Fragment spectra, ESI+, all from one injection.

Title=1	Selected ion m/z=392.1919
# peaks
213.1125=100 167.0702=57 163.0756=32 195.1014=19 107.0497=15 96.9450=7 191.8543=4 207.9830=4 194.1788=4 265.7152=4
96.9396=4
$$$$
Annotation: [M+NH4]+ of C17H26O9; a weak lead is Dihydrosyringin, COc1cc(CCCO)cc(OC)c1OC1OC(CO)C(O)C(O)C1O or something close to it. Class: Organooxygen compounds.
Possible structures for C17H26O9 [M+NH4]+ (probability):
- Dihydrosyringin, COc1cc(CCCO)cc(OC)c1OC1OC(CO)C(O)C(O)C1O 58%
- something else 42%

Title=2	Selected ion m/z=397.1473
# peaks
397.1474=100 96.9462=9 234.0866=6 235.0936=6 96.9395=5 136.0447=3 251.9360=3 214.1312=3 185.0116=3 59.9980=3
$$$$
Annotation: Neutral losses: C6H10O5 to 235.0936. Composition C17H26NaO9+; not identified further. This ion alone may not settle the call.

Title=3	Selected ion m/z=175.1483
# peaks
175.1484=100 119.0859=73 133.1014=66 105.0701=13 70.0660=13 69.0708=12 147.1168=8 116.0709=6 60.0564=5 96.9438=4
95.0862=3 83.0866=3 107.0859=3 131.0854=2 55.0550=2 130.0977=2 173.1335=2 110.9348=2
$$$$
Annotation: Neutral losses: C2H4 to 147.1168, C3H6 to 133.1014, C4H8 to 119.0859. Fragments with one fitting formula: 147.1168 C11H15+, 133.1014 C10H13+, 119.0859 C9H11+, 105.0701 C8H9+.
